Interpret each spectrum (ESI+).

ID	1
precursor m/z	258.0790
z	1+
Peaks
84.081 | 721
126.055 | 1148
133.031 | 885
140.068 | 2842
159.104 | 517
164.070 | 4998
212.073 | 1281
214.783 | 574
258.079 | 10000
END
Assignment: C11H16NO4S+; most likely C11H15NO4S as [M+H]+. No structure assigned. A better scan would help confirm this. Retention time: 1.3 min.
Peak formulas, by exact mass: 84.081 = C5H10N+ (C6H6O4S lost); 126.055 = C6H8NO2+ (C5H8O2S lost); 133.031 = C5H9O2S+ (C6H7NO2 lost); 159.104 = C11H13N+•; 164.070 = C9H10NO2+ (C2H6O2S lost); 212.073 = C10H14NO2S+ (CH2O2 lost); 258.079 = precursor
Candidates for C11H15NO4S [M+H]+, with the chance of each: CSCCC(C(=O)O)n1c(C)cc(O)cc1=O 22%; CSCCC(C(=O)O)n1ccc(=O)c(O)c1C 6%; other 72%

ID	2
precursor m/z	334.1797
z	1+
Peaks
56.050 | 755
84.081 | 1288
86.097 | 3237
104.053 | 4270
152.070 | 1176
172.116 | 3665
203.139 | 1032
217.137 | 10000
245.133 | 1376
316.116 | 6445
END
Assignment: Tentatively Met-Leu-Ala, CSCCC(N)C(=O)NC(CC(C)C)C(=O)NC(C)C(=O)O or a related isomer (C14H27N3O4S, [M+H]+). Retention time: 1.5 min.
Peak formulas, by exact mass: 56.050 = C3H6N+; 84.081 = C5H10N+; 86.097 = C5H12N+; 104.053 = C4H10NS+; 152.070 = C8H10NO2+ (C6H18N2O2S lost); 203.139 = C9H19N2O3+ (C5H9NOS lost); 217.137 = C10H21N2OS+ (C4H7NO3 lost)
Candidates for C14H27N3O4S [M+H]+, with the chance of each: Met-Leu-Ala, CSCCC(N)C(=O)NC(CC(C)C)C(=O)NC(C)C(=O)O 13%; Met-Ile-Ala, CCC(C)C(NC(=O)C(N)CCSC)C(=O)NC(C)C(=O)O 9%; other 78%

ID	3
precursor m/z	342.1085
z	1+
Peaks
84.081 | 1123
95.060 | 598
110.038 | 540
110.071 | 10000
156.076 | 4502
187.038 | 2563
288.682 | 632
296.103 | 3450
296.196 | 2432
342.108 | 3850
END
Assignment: Neutral losses: CH2O2 to 296.103. By mass alone: 156.076 C6H10N3O2+, 110.071 C5H8N3+, 95.060 C5H7N2+, 84.081 C5H10N+. Often a marker: 110.071 (histidine immonium); isomers are possible. Candidate ion formulas, none certain: C17H16N3O5+, score 0.50. Retention time: 1.5 min.

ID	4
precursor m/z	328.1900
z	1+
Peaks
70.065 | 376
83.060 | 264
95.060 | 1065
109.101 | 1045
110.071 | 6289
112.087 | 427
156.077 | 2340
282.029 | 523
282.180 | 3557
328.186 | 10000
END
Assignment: By mass alone: 112.087 C5H10N3+, 110.071 C5H8N3+, 109.101 C8H13+, 95.060 C5H7N2+, 70.065 C4H8N+. Often a marker: 110.071 (histidine immonium); isomers are possible. Retention time: 1.5 min.

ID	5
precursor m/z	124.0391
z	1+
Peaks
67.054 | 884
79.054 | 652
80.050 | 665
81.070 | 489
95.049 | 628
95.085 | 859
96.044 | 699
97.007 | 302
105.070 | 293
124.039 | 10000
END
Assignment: C6H6NO2+; most likely C6H5NO2 as [M+H]+. No structure assigned. Retention time: 1.6 min.

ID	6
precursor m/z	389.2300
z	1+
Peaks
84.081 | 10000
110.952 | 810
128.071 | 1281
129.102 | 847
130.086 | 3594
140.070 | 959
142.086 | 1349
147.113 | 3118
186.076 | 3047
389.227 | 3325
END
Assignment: By mass alone: 147.113 C6H15N2O2+, 142.086 C7H12NO2+, 130.086 C6H12NO2+, 129.102 C6H13N2O+, 128.071 C6H10NO2+, 84.081 C5H10N+. Often a marker: 84.081 (lysine or pipecolate immonium); isomers are possible. Retention time: 1.7 min.

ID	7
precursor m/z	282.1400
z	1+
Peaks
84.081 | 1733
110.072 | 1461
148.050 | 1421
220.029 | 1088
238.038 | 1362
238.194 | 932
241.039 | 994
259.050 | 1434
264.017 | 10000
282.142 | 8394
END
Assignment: Unassigned. Retention time: 1.8 min.

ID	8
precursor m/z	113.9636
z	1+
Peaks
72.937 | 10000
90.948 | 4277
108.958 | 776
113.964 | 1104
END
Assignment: Probably not a sample metabolite as such: iron adduct ion, FeC2H4NO+. Retention time: 1.8 min.

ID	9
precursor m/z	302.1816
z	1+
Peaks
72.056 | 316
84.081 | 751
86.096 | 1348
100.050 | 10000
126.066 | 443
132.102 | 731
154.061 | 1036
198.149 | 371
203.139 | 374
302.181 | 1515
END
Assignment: Ion formula probably C12H24N5O4+. Retention time: 1.9 min.
Peak formulas, by exact mass: 84.081 = C5H10N+; 86.096 = C5H12N+; 100.050 = C3H6N3O+; 126.066 = C5H8N3O+ (C7H16N2O3 lost); 132.102 = C6H14NO2+ (C6H10N4O2 lost); 154.061 = C6H8N3O2+ (C6H16N2O2 lost); 302.181 = precursor

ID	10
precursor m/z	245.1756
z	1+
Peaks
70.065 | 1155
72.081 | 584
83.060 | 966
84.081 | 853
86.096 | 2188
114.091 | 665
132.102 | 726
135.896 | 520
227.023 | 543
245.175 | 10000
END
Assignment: Ion formula probably C14H21N4+. Retention time: 1.9 min.
Peak formulas, by exact mass: 70.065 = C4H8N+ (C10H13N3 lost); 72.081 = C4H10N+ (C10H11N3 lost); 83.060 = C4H7N2+ (C10H14N2 lost); 84.081 = C5H10N+ (C9H11N3 lost); 86.096 = C5H12N+ (C9H9N3 lost); 245.175 = precursor

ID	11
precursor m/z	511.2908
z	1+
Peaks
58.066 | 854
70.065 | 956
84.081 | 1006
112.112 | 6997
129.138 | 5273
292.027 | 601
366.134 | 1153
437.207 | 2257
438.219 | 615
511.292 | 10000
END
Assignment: By mass alone: 129.138 C7H17N2+, 112.112 C7H14N+, 84.081 C5H10N+, 70.065 C4H8N+. Candidate ion formulas, none certain: C28H39N4O5+, score 0.15. Retention time: 2.0 min.

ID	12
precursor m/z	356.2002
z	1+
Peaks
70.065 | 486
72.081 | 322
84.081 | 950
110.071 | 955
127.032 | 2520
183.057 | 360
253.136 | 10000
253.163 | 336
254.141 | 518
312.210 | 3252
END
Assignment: Neutral losses: CO2 to 312.210. By mass alone: 110.071 C5H8N3+, 84.081 C5H10N+. Candidate ion formulas, none certain: C17H30N3O3S+, score 0.12. Retention time: 2.0 min.

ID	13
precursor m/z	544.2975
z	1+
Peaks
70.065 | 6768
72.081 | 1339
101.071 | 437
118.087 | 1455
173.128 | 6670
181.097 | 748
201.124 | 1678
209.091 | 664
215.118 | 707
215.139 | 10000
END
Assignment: By mass alone: 173.128 C8H17N2O2+, 118.087 C5H12NO2+, 72.081 C4H10N+, 70.065 C4H8N+. Often a marker: 70.065 (proline immonium); isomers are possible. Retention time: 2.1 min.

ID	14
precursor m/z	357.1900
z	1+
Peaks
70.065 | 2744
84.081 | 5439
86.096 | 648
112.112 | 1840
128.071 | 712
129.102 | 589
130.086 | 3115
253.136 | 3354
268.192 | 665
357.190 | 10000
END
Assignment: By mass alone: 130.086 C6H12NO2+, 129.102 C6H13N2O+, 128.071 C6H10NO2+, 112.112 C7H14N+, 86.096 C5H12N+, 84.081 C5H10N+, 70.065 C4H8N+. Often a marker: 84.081 (lysine or pipecolate immonium), 70.065 (proline immonium); isomers are possible. Retention time: 2.1 min.

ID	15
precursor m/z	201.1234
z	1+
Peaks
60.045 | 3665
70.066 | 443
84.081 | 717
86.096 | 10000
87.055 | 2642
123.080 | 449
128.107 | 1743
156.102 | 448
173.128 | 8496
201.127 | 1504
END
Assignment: C9H17N2O3+; most likely C9H16N2O3 as [M+H]+. No structure assigned. Retention time: 2.1 min.
Peak formulas, by exact mass: 60.045 = C2H6NO+ (C7H11NO2 lost); 70.066 = C4H8N+ (C5H9NO3 lost); 84.081 = C5H10N+ (C4H7NO3 lost); 86.096 = C5H12N+ (C4H5NO3 lost); 87.055 = C3H7N2O+ (C6H10O2 lost); 123.080 = C8H11O+ (CH6N2O2 lost); 128.107 = C7H14NO+ (C2H3NO2 lost); 156.102 = C8H14NO2+ (CH3NO lost); 173.128 = C8H17N2O2+ (CO lost)
Candidates for C9H16N2O3 [M+H]+, with the chance of each: Cyclo-(Ile-Ser), CCC(C)C1NC(=O)C(CO)NC1=O 29%; CC(C)CC1N=C(O)C(CO)N=C1O 19%; other 52%

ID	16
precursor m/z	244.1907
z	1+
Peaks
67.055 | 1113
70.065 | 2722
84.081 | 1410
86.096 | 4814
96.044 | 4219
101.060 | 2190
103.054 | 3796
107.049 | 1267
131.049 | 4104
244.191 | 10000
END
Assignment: By mass alone: 101.060 C5H9O2+, 86.096 C5H12N+, 84.081 C5H10N+, 70.065 C4H8N+, 67.055 C5H7+. Often a marker: 86.096 (leucine or isoleucine immonium), 84.081 (lysine or pipecolate immonium), 70.065 (proline immonium); isomers are possible. Retention time: 2.2 min.

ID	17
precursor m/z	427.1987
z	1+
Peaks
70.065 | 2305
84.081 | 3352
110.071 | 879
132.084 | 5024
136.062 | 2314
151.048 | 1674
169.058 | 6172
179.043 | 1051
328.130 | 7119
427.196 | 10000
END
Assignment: By mass alone: 136.062 C5H6N5+, 110.071 C5H8N3+, 84.081 C5H10N+, 70.065 C4H8N+. Often a marker: 136.062 (protonated adenine), 84.081 (lysine or pipecolate immonium), 70.065 (proline immonium); isomers are possible. Retention time: 2.2 min.

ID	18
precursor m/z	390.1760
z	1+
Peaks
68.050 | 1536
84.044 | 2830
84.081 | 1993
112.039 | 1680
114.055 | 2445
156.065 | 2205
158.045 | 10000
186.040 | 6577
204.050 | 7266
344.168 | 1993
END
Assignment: Ion formula probably C17H28NO9+. Retention time: 2.2 min.
Peak formulas, by exact mass: 68.050 = C4H6N+; 84.044 = C4H6NO+; 84.081 = C5H10N+; 112.039 = C5H6NO2+; 114.055 = C5H8NO2+; 156.065 = C7H10NO3+; 158.045 = C6H8NO4+; 186.040 = C7H8NO5+; 204.050 = C7H10NO6+ (C10H18O3 lost)

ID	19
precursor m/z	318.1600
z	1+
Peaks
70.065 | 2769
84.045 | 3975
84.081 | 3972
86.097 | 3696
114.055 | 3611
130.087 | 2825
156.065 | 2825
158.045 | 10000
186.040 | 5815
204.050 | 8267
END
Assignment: By mass alone: 130.087 C6H12NO2+, 114.055 C5H8NO2+, 86.097 C5H12N+, 84.081 C5H10N+, 84.045 C4H6NO+, 70.065 C4H8N+. Often a marker: 86.097 (leucine or isoleucine immonium), 84.081 (lysine or pipecolate immonium), 84.045 (glutamate or glutamine fragment); isomers are possible. Retention time: 2.3 min.

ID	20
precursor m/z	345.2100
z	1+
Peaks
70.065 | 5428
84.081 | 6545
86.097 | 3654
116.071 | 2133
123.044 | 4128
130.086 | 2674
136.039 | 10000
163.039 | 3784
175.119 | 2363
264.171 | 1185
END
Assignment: By mass alone: 130.086 C6H12NO2+, 123.044 C7H7O2+, 116.071 C5H10NO2+, 86.097 C5H12N+, 84.081 C5H10N+, 70.065 C4H8N+. Often a marker: 86.097 (leucine or isoleucine immonium), 84.081 (lysine or pipecolate immonium), 70.065 (proline immonium); isomers are possible. Retention time: 2.4 min.

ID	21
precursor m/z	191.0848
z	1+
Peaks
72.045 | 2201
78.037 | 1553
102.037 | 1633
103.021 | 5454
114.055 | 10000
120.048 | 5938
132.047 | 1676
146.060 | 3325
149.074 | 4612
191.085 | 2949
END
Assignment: C7H15N2O2S+; most likely C7H14N2O2S as [M+H]+. No structure assigned. Retention time: 2.5 min.
Peak formulas, by exact mass: 72.045 = C3H6NO+ (C4H9NOS lost); 78.037 = C2H8NS+ (C5H7NO2 lost); 102.037 = C4H8NS+ (C3H7NO2 lost); 103.021 = C4H7OS+ (C3H8N2O lost); 114.055 = C5H8NO2+ (C2H7NS lost); 120.048 = C4H10NOS+ (C3H5NO lost); 132.047 = C5H10NOS+ (C2H5NO lost); 149.074 = C5H13N2OS+ (C2H2O lost); 191.085 = precursor
Candidates for C7H14N2O2S [M+H]+, with the chance of each: S-[2-(3-aminopropanoylamino)ethyl] ethanethioate, CC(=O)SCCNC(=O)CCN 38%; CC(=O)NCCC(=O)SCCN (in silico) 4%; other 58%

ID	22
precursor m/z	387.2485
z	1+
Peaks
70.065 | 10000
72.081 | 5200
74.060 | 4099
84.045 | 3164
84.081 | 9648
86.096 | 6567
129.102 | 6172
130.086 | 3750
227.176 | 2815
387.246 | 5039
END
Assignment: Candidate ion formulas, none certain: C19H35N2O6+, score 0.66. The first would be C19H34N2O6 as [M+H]+. Assuming C19H35N2O6+: fragment formulas: 227.176 C12H23N2O2+, 130.086 C6H12NO2+, 129.102 C6H13N2O+, 86.096 C5H12N+, 84.081 C5H10N+, 84.045 C4H6NO+, 74.060 C3H8NO+, 72.081 C4H10N+, 70.065 C4H8N+. Retention time: 2.5 min.

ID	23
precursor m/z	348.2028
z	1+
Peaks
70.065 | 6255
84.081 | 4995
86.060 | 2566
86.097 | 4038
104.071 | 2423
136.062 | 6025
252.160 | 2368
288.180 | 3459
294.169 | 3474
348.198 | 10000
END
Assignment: By mass alone: 136.062 C5H6N5+, 104.071 C4H10NO2+, 86.097 C5H12N+, 86.060 C4H8NO+, 84.081 C5H10N+, 70.065 C4H8N+. Often a marker: 136.062 (protonated adenine), 86.097 (leucine or isoleucine immonium), 84.081 (lysine or pipecolate immonium); isomers are possible. Retention time: 2.5 min.

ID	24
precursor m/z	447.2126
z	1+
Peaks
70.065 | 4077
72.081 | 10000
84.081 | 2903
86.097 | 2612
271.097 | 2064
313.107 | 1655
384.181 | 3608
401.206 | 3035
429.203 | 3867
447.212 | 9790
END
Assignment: Neutral losses: H2O to 429.203. Candidate ion formulas, none certain: C23H31N2O7+, score 0.75. The first would be C23H30N2O7 as [M+H]+. Assuming C23H31N2O7+: main product ions: 429.203 C23H29N2O6+, 401.206 C22H29N2O5+, 384.181 C22H26NO5+, 313.107 C18H17O5+, 271.097 C16H15O4+, 86.097 C5H12N+, 84.081 C5H10N+, 72.081 C4H10N+, 70.065 C4H8N+. Retention time: 2.6 min.

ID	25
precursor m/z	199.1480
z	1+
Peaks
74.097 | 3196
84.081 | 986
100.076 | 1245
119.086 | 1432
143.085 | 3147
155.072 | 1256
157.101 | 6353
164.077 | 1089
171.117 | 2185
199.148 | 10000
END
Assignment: Neutral losses: C2H4 to 171.117, C3H6 to 157.101, C4H8 to 143.085. By mass alone: 171.117 C13H15+, 157.101 C12H13+, 143.085 C11H11+, 119.086 C9H11+. Retention time: 2.6 min.

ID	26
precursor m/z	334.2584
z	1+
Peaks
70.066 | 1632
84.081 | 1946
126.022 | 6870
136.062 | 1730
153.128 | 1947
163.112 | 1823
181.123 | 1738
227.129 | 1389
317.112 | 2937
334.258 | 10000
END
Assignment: By mass alone: 84.081 C5H10N+, 70.066 C4H8N+. Often a marker: 84.081 (lysine or pipecolate immonium), 70.066 (proline immonium); isomers are possible. Retention time: 2.6 min.

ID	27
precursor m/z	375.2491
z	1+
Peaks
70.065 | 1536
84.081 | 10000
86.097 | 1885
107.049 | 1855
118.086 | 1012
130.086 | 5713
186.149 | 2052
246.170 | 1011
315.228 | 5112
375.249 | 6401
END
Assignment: Neutral losses: C2H4O2 to 315.228. By mass alone: 130.086 C6H12NO2+, 118.086 C5H12NO2+, 107.049 C7H7O+, 86.097 C5H12N+, 84.081 C5H10N+, 70.065 C4H8N+. Often a marker: 86.097 (leucine or isoleucine immonium), 84.081 (lysine or pipecolate immonium), 70.065 (proline immonium); isomers are possible. Candidate ion formulas, none certain: C18H35N2O6+, score 0.17. Retention time: 2.6 min.

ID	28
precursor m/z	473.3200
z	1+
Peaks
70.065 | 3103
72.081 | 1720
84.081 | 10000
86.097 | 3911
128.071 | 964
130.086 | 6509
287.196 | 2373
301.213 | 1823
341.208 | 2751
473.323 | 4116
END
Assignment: Ion formula probably C24H45N2O7+. Retention time: 2.8 min.
Peak formulas, by exact mass: 70.065 = C4H8N+; 72.081 = C4H10N+; 84.081 = C5H10N+; 86.097 = C5H12N+; 128.071 = C6H10NO2+; 130.086 = C6H12NO2+; 287.196 = C14H27N2O4+ (C10H18O3 lost); 301.213 = C15H29N2O4+ (C9H16O3 lost); 341.208 = C17H29N2O5+ (C7H16O2 lost); 473.323 = precursor

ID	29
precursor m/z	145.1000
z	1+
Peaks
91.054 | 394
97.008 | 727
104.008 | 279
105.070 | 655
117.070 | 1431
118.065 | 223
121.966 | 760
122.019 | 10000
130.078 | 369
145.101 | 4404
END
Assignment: The ion is C11H13+. Much of the strong signal is not assigned to this ion. Retention time: 2.8 min.

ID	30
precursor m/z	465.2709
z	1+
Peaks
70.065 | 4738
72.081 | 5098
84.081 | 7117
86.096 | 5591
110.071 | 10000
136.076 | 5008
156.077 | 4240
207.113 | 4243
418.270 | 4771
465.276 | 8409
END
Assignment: By mass alone: 156.077 C6H10N3O2+, 136.076 C8H10NO+, 110.071 C5H8N3+, 86.096 C5H12N+, 84.081 C5H10N+, 72.081 C4H10N+, 70.065 C4H8N+. Often a marker: 136.076 (tyrosine immonium), 110.071 (histidine immonium), 86.096 (leucine or isoleucine immonium); isomers are possible. Retention time: 2.9 min.

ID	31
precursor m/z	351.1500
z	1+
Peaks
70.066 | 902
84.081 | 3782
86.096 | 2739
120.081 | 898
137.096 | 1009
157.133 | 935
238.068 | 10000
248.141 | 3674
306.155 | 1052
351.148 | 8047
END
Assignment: By mass alone: 157.133 C8H17N2O+, 137.096 C9H13O+, 120.081 C8H10N+, 86.096 C5H12N+, 84.081 C5H10N+, 70.066 C4H8N+. Often a marker: 86.096 (leucine or isoleucine immonium), 84.081 (lysine or pipecolate immonium); isomers are possible. Retention time: 2.9 min.

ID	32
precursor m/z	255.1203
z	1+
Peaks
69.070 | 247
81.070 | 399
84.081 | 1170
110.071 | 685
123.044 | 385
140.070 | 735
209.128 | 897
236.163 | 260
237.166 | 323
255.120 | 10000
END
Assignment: By mass alone: 110.071 C5H8N3+, 84.081 C5H10N+, 81.070 C6H9+, 69.070 C5H9+. Often a marker: 110.071 (histidine immonium), 84.081 (lysine or pipecolate immonium); isomers are possible. Retention time: 3.0 min.

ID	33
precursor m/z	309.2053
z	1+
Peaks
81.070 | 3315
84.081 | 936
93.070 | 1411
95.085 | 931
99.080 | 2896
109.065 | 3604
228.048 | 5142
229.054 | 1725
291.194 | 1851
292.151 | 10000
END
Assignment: The ion is C18H29O4+. Much of the strong signal is not assigned to this ion. Retention time: 3.1 min.

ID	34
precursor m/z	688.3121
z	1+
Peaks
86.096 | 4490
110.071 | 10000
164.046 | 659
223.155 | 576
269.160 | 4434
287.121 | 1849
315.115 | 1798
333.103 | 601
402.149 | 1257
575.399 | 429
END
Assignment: By mass alone: 110.071 C5H8N3+, 86.096 C5H12N+. Often a marker: 110.071 (histidine immonium), 86.096 (leucine or isoleucine immonium); isomers are possible. Retention time: 3.1 min.

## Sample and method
Species: Mus musculus
Mass spectrometer: Q Exactive
Time: post stress
Strain: C57BL/6N
Latitude and longitude as deposited: 42.06 N, 87.67 W
Extract: methanol-water (1:1)
Method: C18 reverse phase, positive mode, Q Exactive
Treatment: BBS (control)
Sleep: sleep deprivation
Material: stool
Study: ONR Primary - Stool
